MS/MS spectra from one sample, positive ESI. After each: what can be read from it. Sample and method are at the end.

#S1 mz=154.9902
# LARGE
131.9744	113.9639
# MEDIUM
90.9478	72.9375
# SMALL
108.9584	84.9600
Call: Likely inorganic or metal-containing ion. (p = 0.80). Observed at 309 s.

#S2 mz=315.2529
# LARGE
279.2317 [C18H31O2+ (2 H2O lost)]	149.0599	95.0856 [C7H11+]
# MEDIUM
261.2218 [C18H29O+ (3 H2O lost)]	135.1170 [C10H15+]	123.1172 [C9H15+]	121.1011 [C9H13+]	109.1012 [C8H13+]	81.0702 [C6H9+]	67.0547 [C5H7+]
Call: The ion is C18H35O4+. (p = 1.00). Observed at 321 s.

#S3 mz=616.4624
# LARGE
59.0496 [C3H7O+]
# MEDIUM
175.1335 [C9H19O3+]	117.0910 [C6H13O2+]
# SMALL
233.1751 [C12H25O4+]	115.0755 [C6H11O2+]	57.0341 [C3H5O+]
Call: [M+NH4]+ of C30H62O11; best candidate, uncertain: PPG (10), CC(O)COC(C)COC(C)COC(C)COC(C)COC(C)COC(C)COC(C)COC(C)COC(C)CO. Likely class: Organooxygen compounds. (p = 0.68). Observed at 316 s.
Ranked candidates for C30H62O11 [M+NH4]+: PPG (10), CC(O)COC(C)COC(C)COC(C)COC(C)COC(C)COC(C)COC(C)COC(C)COC(C)CO, p=0.68; CC(O)COC(C)COC(C)COC(C)COC(C)COCC(C)OCC(C)OCC(C)OCC(C)OCC(C)O, p=0.06; other, p=0.26

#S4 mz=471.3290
# LARGE
471.3300 [C24H48NaO7+ (precursor)]
# MEDIUM
115.0367 [C3H8NaO3+]
# SMALL
379.2827 [C21H40NaO4+ (C3H8O3 lost)]
Call: Best ion formula, uncertain: C24H48NaO7+. (p = 0.69). Observed at 322 s.

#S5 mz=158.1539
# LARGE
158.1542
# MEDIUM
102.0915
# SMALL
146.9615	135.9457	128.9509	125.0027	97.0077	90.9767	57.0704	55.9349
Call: Ion C9H20NO+, likely [M+H]+ of C9H19NO; structure open. Observed at 308 s.

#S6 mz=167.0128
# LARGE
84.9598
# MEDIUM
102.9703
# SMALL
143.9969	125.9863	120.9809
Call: Likely inorganic or metal-containing ion. (p = 0.80). Observed at 321 s.

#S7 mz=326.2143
# LARGE
122.0272 [C3H8NO2S+]	81.0701 [C6H9+]
# MEDIUM
149.1327 [C11H17+]	135.1170 [C10H15+]	123.1172 [C9H15+ (*C=C(C)CCC=C(C)C)]	121.1012 [C9H13+]	109.1013 [C8H13+]	107.0855 [C8H11+]	98.9842	95.0856 [C7H11+]
Call: [M+H]+ of C18H31NO2S, probably S-farnesylcysteine, CC(C)=CCCC(C)=CCCC(C)=CCSCC(N)C(=O)O. Likely class: Prenol lipids. (p = 0.70). Observed at 317 s.
Ranked candidates for C18H31NO2S [M+H]+: S-farnesylcysteine, CC(C)=CCCC(C)=CCCC(C)=CCSCC(N)C(=O)O, p=0.70; CC(C)=CCCC(C)=CCCC(C)=CCNC(CS)C(=O)O, p=0.08; other, p=0.22

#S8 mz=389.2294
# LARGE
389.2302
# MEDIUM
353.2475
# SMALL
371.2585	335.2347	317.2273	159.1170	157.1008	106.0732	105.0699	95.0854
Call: Ion C21H34NaO5+, likely [M+Na]+ of C21H34O5; structure open. Observed at 312 s.

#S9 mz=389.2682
# LARGE
371.2581 [C24H35O3+ (H2O lost)]	353.2479 [C24H33O2+ (2 H2O lost)]
# MEDIUM
389.2737 [C24H37O4+ (precursor)]	354.2506	335.2370 [C24H31O+ (3 H2O lost)]	177.1278 [C12H17O+]	159.1171 [C12H15+]	157.1012 [C12H13+]	97.0650 [C6H9O+]
# SMALL
317.2268 [C24H29+ (H8O4 lost)]
Call: [M+H]+ of C24H36O4; probably 7alpha-hydroxy-3-oxochol-4-en-24-oate, CC(CCC(=O)O)C1CCC2C3C(O)CC4=CC(=O)CCC4(C)C3CCC12C or a near isomer. Likely class: Steroids and steroid derivatives. (p = 0.80). Observed at 313 s.
Ranked candidates for C24H36O4 [M+H]+: 7alpha-hydroxy-3-oxochol-4-en-24-oate, CC(CCC(=O)O)C1CCC2C3C(O)CC4=CC(=O)CCC4(C)C3CCC12C, p=0.43; 6beta-Hydroxy-3-oxochol-4-en-24-oic Acid, CC(CCC(=O)O)C1CCC2C3CC(O)C4=CC(=O)CCC4(C)C3CCC12C, p=0.05; CC(CCC(=O)O)C1CCC2C3CCC4=CC(=O)CCC4(C)C3(O)CCC12C, p=0.04; other, p=0.48

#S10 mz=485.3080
# LARGE
485.3088 [C24H46NaO8+ (precursor)]	393.2617 [C21H38NaO5+ (C3H8O3 lost)]
# MEDIUM
115.0365 [C3H8NaO3+]
# SMALL
445.2923	431.3157	414.3102	413.3055	394.2655	126.0221
Call: Ion C24H46NaO8+, likely [M+Na]+ of C24H46O8; structure open. This scan alone may not settle the call. (p = 0.78). Observed at 315 s.

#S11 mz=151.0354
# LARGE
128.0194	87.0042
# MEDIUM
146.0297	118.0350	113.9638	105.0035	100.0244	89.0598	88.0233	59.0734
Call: Reads as magnesium adduct ion (MgC5H7N2O2+). (p = 0.64). Observed at 318 s.

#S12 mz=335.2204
# LARGE
299.2003 [C20H27O2+ (2 H2O lost)]	217.1228 [C14H17O2+]	199.1120	171.1171 [C13H15+]
# MEDIUM
317.2110 [C20H29O3+ (H2O lost)]	281.1893 [C20H25O+ (3 H2O lost)]	185.0964	173.0965 [C12H13O+]	143.0855 [C11H11+]	133.0649 [C9H9O+]
Call: The ion is C20H31O4+. (p = 1.00). Observed at 309 s.

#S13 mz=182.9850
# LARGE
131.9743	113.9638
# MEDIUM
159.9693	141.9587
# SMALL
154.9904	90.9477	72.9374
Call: Likely inorganic or metal-containing ion. (p = 0.80). Observed at 311 s.

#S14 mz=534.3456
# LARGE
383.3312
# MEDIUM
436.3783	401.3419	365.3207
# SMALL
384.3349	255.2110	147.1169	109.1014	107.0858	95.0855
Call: The ion is C27H52NO7S+. This scan alone may not settle the call. Observed at 315 s.

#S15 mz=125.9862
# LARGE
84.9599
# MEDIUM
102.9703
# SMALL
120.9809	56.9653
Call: Reads as calcium adduct ion (CaC3H4NO2+). (p = 0.65). Observed at 308 s.
